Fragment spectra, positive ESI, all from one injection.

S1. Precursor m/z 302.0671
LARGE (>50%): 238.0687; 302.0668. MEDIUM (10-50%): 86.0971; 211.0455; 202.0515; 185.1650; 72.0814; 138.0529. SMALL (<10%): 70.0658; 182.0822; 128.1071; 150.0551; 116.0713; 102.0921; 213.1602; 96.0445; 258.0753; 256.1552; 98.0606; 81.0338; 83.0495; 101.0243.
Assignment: Fragments with one fitting formula: 116.0713 C5H10NO2+, 86.0971 C5H12N+, 72.0814 C4H10N+, 70.0658 C4H8N+. Formula candidates: C10H17NNaO6S+ 0.16. Eluted at 4.9 min.

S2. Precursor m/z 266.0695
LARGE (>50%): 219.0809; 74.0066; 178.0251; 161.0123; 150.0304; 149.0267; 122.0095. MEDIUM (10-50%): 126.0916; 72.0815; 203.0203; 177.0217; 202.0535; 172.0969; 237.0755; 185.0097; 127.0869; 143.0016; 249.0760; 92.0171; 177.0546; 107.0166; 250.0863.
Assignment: Composition C9H16NO6S+; not identified further. A better scan would help confirm this. Eluted at 4.8 min.

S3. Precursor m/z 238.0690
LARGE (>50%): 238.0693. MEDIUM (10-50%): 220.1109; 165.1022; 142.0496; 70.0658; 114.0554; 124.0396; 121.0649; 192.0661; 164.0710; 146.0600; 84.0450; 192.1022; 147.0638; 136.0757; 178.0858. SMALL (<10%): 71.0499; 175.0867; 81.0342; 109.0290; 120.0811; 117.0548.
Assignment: Tentative composition C9H13NNaO5+. This ion alone may not settle the call. Eluted at 5.0 min.
Peaks: 238.0693: C9H13NNaO5+ (precursor); 164.0710: C9H10NO2+ (loss of H3NaO3); 146.0600: C9H8NO+ (loss of H5NaO4); 142.0496: C6H8NO3+ (loss of C3H5NaO2); 136.0757: C8H10NO+ (loss of CH3NaO4); 124.0396: C6H6NO2+ (loss of C3H7NaO3); 121.0649: C8H9O+ (loss of CH4NNaO4); 120.0811: C8H10N+ (loss of CH3NaO5); 117.0548: C5H9O3+ (loss of C4H4NNaO2); 114.0554: C5H8NO2+ (loss of C4H5NaO3); 109.0290: C6H5O2+ (loss of C3H8NNaO3); 84.0450: C4H6NO+ (loss of C5H7NaO4); 81.0342: C5H5O+ (loss of C4H8NNaO4); 71.0499: C4H7O+ (loss of C5H6NNaO4); 70.0658: C4H8N+ (loss of C5H5NaO5)

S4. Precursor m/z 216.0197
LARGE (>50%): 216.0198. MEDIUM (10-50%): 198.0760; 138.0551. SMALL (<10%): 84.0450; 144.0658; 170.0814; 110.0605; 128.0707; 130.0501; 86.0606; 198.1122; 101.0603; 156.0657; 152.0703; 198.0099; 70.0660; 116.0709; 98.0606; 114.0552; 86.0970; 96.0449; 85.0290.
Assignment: Neutral losses: H2O to 198.0099. Fragments with one fitting formula: 138.0551 C7H8NO2+, 84.0450 C4H6NO+. Eluted at 4.7 min.

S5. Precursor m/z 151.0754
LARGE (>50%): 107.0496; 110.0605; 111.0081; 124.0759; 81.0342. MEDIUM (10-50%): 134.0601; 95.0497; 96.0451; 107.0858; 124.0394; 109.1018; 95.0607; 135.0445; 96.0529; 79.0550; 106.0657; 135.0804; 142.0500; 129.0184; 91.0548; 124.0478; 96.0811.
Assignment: Composition C9H11O2+; not identified further. Some main peaks are unassigned, so the spectrum may be mixed. Eluted at 4.7 min.

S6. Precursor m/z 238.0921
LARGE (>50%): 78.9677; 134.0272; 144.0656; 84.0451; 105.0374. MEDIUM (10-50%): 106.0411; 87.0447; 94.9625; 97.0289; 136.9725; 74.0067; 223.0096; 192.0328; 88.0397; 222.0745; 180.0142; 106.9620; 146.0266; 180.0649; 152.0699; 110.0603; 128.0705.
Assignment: Tentative composition C8H16NO7+. Some main peaks are unassigned, so the spectrum may be mixed. Eluted at 4.7 min.

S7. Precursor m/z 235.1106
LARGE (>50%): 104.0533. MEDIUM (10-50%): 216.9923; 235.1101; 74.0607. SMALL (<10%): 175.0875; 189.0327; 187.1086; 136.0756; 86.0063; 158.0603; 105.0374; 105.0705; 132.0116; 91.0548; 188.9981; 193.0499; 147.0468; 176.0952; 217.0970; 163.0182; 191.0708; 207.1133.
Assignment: Tentative composition C9H19N2O3S+. Likely class: Carboxylic acids and derivatives. Eluted at 4.8 min.
Peaks: 235.1101: C9H19N2O3S+ (precursor); 187.1086: C8H15N2O3+ (loss of CH4S); 136.0756: C8H10NO+ (loss of CH9NO2S); 132.0116: C4H6NO2S+ (loss of C5H13NO); 105.0705: C8H9+ (loss of CH10N2O3S); 105.0374: C4H9OS+ (loss of C5H10N2O2); 104.0533: C4H10NS+ (loss of C5H9NO3); 91.0548: C7H7+ (loss of C2H12N2O3S); 86.0063: C3H4NS+ (loss of C6H15NO3); 74.0607: C3H8NO+ (loss of C6H11NO2S)

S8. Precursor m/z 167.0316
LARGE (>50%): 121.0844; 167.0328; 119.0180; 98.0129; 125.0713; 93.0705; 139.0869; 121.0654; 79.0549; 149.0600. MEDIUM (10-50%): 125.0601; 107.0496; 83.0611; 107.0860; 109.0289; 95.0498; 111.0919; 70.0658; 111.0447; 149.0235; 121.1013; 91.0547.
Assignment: Fragments with one fitting formula: 111.0447 C6H7O2+, 95.0498 C6H7O+. Eluted at 4.8 min.

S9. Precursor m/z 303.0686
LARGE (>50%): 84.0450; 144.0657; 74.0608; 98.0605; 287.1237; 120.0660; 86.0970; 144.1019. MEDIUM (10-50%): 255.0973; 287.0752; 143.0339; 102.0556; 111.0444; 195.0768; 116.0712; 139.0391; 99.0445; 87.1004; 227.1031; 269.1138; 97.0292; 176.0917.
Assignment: Fragments with one fitting formula: 144.0657 C6H10NO3+, 139.0391 C7H7O3+, 120.0660 C4H10NO3+, 116.0712 C5H10NO2+, 111.0444 C6H7O2+, 102.0556 C4H8NO2+, 99.0445 C5H7O2+, 98.0605 C5H8NO+, 97.0292 C5H5O2+, 86.0970 C5H12N+, 84.0450 C4H6NO+, 74.0608 C3H8NO+. Eluted at 4.8 min.

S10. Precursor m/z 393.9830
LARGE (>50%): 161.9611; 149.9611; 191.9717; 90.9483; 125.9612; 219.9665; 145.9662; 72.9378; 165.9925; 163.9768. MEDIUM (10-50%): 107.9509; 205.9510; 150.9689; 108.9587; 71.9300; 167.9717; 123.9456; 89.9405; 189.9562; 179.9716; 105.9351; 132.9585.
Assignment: Likely inorganic or metal-containing ion. Eluted at 4.9 min.

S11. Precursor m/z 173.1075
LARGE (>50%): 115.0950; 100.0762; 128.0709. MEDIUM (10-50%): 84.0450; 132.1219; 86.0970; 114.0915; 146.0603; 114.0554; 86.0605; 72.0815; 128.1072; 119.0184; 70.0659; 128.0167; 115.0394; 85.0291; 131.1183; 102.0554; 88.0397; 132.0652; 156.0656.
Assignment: Tentative composition C11H13N2+. Some main peaks are unassigned, so the spectrum may be mixed. Eluted at 5.0 min.

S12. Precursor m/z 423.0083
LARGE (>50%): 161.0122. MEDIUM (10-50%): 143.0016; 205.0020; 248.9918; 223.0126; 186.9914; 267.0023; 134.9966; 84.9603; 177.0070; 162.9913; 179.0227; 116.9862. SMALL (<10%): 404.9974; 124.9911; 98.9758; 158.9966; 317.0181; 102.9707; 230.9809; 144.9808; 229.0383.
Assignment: Likely metal adduct ion. Eluted at 4.7 min.

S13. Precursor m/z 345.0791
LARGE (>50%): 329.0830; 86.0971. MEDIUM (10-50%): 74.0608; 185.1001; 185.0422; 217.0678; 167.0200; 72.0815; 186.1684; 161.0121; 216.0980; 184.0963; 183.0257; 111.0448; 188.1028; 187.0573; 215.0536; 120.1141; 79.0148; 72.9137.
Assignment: Neutral losses: C6H10O5 to 183.0257. Fragments with one fitting formula: 111.0448 C6H7O2+, 86.0971 C5H12N+, 74.0608 C3H8NO+, 72.0815 C4H10N+. Eluted at 4.7 min.

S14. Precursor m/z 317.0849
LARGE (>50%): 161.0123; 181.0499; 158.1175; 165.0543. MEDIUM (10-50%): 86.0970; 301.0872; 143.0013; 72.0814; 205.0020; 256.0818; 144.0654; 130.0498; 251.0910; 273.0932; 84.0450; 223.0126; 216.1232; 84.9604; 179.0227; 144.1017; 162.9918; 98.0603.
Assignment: Fragments with one fitting formula: 144.0654 C6H10NO3+, 130.0498 C5H8NO3+, 98.0603 C5H8NO+, 86.0970 C5H12N+, 84.0450 C4H6NO+, 72.0814 C4H10N+. Eluted at 4.8 min.

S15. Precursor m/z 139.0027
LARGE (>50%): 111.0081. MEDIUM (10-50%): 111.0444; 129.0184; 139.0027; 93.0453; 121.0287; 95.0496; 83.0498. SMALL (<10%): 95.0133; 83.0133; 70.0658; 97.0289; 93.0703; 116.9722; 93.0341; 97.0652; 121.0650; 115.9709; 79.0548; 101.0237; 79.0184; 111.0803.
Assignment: Composition C6H3O4+; not identified further. Eluted at 5.1 min.

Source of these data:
Species named by the depositors: Streptomyces
Instrument: Q Exactive
Run details: genotype: wild type; extract: methanol
Study: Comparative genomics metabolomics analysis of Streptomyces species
